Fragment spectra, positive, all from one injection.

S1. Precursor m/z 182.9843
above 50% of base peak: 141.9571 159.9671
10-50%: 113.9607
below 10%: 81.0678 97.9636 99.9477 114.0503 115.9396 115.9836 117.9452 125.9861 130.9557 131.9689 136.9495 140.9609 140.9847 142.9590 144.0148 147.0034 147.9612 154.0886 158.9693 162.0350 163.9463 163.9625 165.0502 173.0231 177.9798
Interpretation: Reads as inorganic or metal-containing ion. Eluted at 0.9 min.

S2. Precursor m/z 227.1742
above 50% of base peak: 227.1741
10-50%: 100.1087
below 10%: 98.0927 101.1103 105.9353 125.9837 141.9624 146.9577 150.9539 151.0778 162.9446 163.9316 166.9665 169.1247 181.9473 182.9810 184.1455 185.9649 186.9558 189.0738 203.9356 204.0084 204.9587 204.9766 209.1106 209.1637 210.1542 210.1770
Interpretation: Ion formula C12H23N2O2+; adduct and structure open. This scan alone may not settle the call. Eluted at 1.3 min.

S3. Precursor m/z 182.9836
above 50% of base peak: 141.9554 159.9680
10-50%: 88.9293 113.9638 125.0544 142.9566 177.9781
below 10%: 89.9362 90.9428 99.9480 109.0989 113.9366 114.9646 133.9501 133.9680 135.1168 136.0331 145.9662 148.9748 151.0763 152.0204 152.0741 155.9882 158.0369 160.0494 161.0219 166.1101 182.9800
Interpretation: Reads as inorganic or metal-containing ion. Eluted at 1.4 min.

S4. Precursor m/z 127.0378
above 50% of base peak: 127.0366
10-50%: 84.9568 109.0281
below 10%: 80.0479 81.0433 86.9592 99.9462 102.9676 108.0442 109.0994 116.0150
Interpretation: Reads as inorganic or metal-containing ion. This scan alone may not settle the call. Eluted at 1.7 min.

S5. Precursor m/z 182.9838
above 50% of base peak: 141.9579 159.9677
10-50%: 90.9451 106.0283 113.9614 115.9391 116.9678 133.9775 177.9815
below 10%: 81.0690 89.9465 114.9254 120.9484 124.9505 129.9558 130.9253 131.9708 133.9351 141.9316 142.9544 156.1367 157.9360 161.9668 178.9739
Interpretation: Reads as inorganic or metal-containing ion. Eluted at 2.0 min.

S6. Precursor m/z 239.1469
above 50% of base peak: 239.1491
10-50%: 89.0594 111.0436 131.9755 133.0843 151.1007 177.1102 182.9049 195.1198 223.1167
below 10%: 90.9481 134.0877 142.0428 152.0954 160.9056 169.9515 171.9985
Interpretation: Low-mass fragments fit 89.0594 C4H9O2+. No confident formula. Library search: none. Eluted at 2.4 min.

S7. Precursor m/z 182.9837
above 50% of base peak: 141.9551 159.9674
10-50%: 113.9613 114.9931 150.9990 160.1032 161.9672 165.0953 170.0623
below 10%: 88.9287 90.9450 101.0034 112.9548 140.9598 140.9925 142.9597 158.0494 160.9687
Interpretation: Reads as inorganic or metal-containing ion. Eluted at 2.6 min.

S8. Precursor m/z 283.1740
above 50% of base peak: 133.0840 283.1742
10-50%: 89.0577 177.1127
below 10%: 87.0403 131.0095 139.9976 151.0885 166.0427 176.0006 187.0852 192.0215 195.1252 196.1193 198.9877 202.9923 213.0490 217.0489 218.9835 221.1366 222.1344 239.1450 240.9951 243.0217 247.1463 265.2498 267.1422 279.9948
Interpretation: Tentative composition C12H27O7+. This scan alone may not settle the call. Eluted at 2.9 min.

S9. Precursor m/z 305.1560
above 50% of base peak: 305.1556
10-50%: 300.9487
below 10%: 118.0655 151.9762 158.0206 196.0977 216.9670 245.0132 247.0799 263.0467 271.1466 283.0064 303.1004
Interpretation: Tentative composition C12H26NaO7+. This ion alone may not settle the call. Eluted at 2.9 min.

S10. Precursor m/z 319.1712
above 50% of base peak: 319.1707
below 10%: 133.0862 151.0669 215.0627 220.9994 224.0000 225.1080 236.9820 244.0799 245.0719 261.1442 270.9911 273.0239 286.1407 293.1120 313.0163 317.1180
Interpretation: Tentative composition C13H28NaO7+. This ion alone may not settle the call. Eluted at 3.3 min.

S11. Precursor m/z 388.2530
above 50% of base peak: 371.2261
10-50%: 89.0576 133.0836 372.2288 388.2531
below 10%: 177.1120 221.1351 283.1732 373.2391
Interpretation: [M+NH4]+ of C16H34O9, probably Octaethylene glycol, OCCOCCOCCOCCOCCOCCOCCOCCO. Class: Organooxygen compounds. This scan alone may not settle the call. Eluted at 3.4 min.
Possible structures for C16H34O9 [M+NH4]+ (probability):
- Octaethylene glycol, OCCOCCOCCOCCOCCOCCOCCOCCO: 0.85
- none of these: 0.15
Peak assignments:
- 371.2261: C16H35O9+ (loss of NH3)
- 388.2531: precursor

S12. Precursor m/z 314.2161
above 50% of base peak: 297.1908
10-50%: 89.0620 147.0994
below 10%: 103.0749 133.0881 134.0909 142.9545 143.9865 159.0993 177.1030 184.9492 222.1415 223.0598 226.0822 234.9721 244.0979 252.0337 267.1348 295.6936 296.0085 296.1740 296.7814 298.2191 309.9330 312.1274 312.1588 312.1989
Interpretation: Tentative composition C13H32NO7+. This ion alone may not settle the call. Eluted at 3.4 min.

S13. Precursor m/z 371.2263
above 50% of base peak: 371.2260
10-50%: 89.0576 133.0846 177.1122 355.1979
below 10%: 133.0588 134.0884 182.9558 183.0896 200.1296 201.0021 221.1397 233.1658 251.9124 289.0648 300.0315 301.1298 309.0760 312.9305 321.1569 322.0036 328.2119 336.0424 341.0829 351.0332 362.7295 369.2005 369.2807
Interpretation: Tentative composition C16H35O9+. Eluted at 3.4 min.

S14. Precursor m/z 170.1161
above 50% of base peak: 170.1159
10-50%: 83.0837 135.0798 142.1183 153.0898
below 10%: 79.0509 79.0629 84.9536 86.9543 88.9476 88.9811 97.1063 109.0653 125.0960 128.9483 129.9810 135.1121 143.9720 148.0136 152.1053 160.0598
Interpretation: Neutral losses: NH3 to 153.0898, H2O to 152.1053. No confident formula. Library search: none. Eluted at 3.4 min.

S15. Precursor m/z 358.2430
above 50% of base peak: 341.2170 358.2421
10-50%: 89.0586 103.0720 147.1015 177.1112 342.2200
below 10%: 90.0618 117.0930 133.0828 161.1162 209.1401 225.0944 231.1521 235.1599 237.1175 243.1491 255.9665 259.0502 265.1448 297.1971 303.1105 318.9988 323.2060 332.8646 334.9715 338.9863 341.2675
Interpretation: Tentative composition C15H36NO8+. This ion alone may not settle the call. Eluted at 3.6 min.

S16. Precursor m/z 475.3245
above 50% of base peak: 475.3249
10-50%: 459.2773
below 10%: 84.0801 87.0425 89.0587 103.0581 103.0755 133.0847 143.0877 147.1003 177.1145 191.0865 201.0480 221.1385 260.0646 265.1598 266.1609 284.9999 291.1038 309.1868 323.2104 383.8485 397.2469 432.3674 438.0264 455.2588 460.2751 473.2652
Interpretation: Tentative composition C24H44N4NaO4+. This ion alone may not settle the call. Eluted at 3.7 min.

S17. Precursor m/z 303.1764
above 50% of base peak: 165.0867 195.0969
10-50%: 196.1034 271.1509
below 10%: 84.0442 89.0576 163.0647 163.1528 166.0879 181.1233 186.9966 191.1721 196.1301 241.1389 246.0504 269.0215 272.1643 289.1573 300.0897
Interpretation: Tentative composition C11H23N6O4+. This scan alone may not settle the call. Eluted at 3.7 min.

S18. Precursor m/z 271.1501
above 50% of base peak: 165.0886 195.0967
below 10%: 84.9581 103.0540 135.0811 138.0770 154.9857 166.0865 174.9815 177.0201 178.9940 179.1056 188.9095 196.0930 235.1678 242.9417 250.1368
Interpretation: Tentative composition C10H19N6O3+. This ion alone may not settle the call. Eluted at 3.7 min.
Peak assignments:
- 138.0770: C5H8N5+ (loss of C5H11NO3)
- 165.0886: C8H11N3O+•
- 195.0967: C7H11N6O+ (loss of C3H8O2)

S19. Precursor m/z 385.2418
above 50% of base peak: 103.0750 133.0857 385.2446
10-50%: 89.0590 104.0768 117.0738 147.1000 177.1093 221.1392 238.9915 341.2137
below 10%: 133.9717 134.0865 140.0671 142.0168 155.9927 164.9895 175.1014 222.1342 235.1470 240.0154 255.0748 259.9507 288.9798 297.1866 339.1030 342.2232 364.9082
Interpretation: Low-mass fragments fit 133.0857 C6H13O3+, 103.0750 C5H11O2+, 89.0590 C4H9O2+. Tentative formulas, best first: C17H37O9+ (score 0.16, explains 38%). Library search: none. Eluted at 3.8 min.

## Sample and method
Mass spectrometer: maXis
Study design: Standards and controls accompanying a study of the metabolome of Belizean sediment. The runs include pure compound standards, a resin blank and sediment extracts made with different solvents.
Method: maXis
Run type: blank
Data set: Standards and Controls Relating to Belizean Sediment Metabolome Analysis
Tags: Sediment metabolome
